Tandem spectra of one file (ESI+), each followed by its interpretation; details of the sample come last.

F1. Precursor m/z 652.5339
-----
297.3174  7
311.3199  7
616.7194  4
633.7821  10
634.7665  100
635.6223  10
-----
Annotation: Reads as inorganic or metal-containing ion. Estimated probability 0.65. Observed at 3722 s.

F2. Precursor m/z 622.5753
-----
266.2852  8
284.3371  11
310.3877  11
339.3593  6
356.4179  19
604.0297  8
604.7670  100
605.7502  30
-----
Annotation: Tentative composition C39H76NO4+. This ion alone may not settle the call. Observed at 3816 s.

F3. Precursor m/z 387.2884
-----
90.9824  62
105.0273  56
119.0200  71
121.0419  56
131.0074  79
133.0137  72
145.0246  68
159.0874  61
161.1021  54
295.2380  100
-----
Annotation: Tentative composition C25H39O3+. Much of the strong signal is not assigned to this ion. Observed at 3819 s.

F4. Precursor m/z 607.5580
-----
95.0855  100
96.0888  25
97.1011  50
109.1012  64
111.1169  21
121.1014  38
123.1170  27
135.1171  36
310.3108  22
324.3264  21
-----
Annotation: Low-mass fragments fit 135.1171 C10H15+, 123.1170 C9H15+, 121.1014 C9H13+, 111.1169 C8H15+, 109.1012 C8H13+, 97.1011 C7H13+, 95.0855 C7H11+. Formula candidates: C38H75N2OS+ (score 0.12, explains 75%). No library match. Observed at 3822 s.

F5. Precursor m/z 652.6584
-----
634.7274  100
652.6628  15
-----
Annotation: The ion is C42H86NO3+. A better scan would help confirm this. Much of the strong signal is not assigned to this ion. Observed at 3844 s.

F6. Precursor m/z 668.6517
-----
252.2688  12 (C17H34N+)
264.2690  77 (C18H34N+)
265.2530  25 (C18H33O+)
282.2795  100 (C18H36NO+)
300.2900  82 (C18H38NO2+)
311.2947  24 (C20H39O2+)
318.3004  22 (C18H40NO3+)
368.3892  33 (C24H50NO+)
632.6342  23 (C42H82NO2+ loss of 2 H2O)
650.6453  40 (C42H84NO3+ loss of H2O)
-----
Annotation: Tentatively the lipid Cer 42:0;O3 (C42H85NO4, [M+H]+). Estimated probability 0.69. Observed at 3882 s.

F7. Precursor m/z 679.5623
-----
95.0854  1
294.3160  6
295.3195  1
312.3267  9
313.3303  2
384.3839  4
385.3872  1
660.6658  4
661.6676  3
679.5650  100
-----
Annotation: Tentative composition C43H76NaO4+. This ion alone may not settle the call. Observed at 3896 s.

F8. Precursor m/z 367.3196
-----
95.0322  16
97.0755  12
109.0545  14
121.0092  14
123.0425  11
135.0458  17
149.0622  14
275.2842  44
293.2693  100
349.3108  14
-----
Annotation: The ion is C23H43O3+. A better scan would help confirm this. Much of the strong signal is not assigned to this ion. Observed at 3907 s.

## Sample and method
Source: Homo sapiens
Mass spectrometer: LTQ Orbitrap Velos
Method: lipidomics, positive mode
Time: 24 hours
Treatment: MERS-CoV delta35 mutant infection
Material: Calu-3 2B4 cells
Dataset: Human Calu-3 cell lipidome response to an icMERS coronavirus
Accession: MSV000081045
